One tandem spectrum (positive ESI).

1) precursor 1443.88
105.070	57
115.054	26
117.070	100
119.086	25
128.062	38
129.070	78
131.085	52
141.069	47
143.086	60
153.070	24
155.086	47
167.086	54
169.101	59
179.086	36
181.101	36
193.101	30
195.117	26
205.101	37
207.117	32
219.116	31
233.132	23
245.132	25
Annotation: Fragments with one fitting formula: 169.101 C13H13+, 155.086 C12H11+, 143.086 C11H11+, 141.069 C11H9+, 131.085 C10H11+, 129.070 C10H9+, 119.086 C9H11+, 117.070 C9H9+, 115.054 C9H7+, 105.070 C8H9+. No formula scored well. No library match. RT 7.8 min.

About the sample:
The study covers: Homo sapiens, Felis catus
Acquired on: qExactive
Extract: 70% methanol swab extract
Method: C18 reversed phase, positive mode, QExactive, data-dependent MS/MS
Title: Fermentation Festival Samples GNPS
Keywords: Fermentation
Repository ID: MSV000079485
